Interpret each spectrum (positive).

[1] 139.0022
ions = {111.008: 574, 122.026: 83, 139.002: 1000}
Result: Best ion formula, uncertain: C6H3O4+. May be an in-source fragment. Confidence 0.83. It comes off at 0.5 min.
Fragment ions: 111.008 C5H3O3+ loss of CO; 139.002 precursor

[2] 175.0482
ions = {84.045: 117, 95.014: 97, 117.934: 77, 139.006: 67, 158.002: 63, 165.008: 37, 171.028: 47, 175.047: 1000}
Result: Best ion formula, uncertain: C7H8N2NaO2+. Another ion of the same compound would help confirm this. It comes off at 0.8 min.

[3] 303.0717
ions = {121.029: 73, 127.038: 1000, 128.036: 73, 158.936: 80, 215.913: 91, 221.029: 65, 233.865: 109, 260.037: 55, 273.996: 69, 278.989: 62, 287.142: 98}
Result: Neutral losses: C6H8O6 to 127.038. Tentative formulas, best first: C12H15O9+ (score 0.43, explains 40%). It comes off at 1.3 min.

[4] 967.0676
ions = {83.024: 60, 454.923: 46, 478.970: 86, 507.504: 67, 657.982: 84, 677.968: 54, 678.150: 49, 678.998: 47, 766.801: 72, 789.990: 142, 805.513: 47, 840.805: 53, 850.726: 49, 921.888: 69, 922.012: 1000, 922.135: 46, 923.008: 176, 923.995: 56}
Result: Neutral losses: C2H7N to 922.012. It comes off at 1.6 min.

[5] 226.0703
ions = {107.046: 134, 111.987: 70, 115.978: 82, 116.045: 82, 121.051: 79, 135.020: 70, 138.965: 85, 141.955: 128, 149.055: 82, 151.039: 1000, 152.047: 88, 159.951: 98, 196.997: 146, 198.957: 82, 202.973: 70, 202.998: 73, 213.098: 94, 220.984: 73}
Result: Neutral losses: C2H5NO2 to 151.039. Tentative formulas, best first: C10H12NO5+ (score 0.08, explains 24%). It comes off at 2.4 min.

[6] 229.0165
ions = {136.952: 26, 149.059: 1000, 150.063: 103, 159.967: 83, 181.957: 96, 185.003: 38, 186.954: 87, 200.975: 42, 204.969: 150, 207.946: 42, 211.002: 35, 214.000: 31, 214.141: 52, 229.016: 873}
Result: Best ion formula, uncertain: C9H9O5S+. Another ion of the same compound would help confirm this. Confidence 0.56. It comes off at 2.9 min.
Fragment ions: 149.059 C9H9O2+ loss of SO3; 229.016 precursor

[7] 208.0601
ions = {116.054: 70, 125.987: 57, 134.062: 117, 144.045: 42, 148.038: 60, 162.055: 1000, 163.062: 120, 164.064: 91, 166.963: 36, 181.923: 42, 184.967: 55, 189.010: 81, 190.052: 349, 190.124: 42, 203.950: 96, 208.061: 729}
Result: C10H10NO4+; most likely C10H9NO4 as [M+H]+. No structure assigned. This scan alone may not settle the call. Confidence 0.80. It comes off at 2.9 min.
Fragment ions: 144.045 C9H6NO+ loss of CH2O2 + H2O; 148.038 C8H6NO2+ loss of C2H4O2; 162.055 C9H8NO2+ loss of CH2O2; 208.061 precursor

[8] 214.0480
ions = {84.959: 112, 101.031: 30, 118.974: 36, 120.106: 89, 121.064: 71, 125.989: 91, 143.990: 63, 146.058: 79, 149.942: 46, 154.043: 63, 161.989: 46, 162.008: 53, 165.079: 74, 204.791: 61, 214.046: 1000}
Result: Composition C10H9NNaO3+; not identified further. Another ion of the same compound would help confirm this. It comes off at 3.4 min.

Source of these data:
Species: Mus musculus
MS platform: maXis
Preparation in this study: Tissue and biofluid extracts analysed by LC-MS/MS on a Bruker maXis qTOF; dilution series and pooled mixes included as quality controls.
Material: urine
Treatment: saline, Streptococcus
Data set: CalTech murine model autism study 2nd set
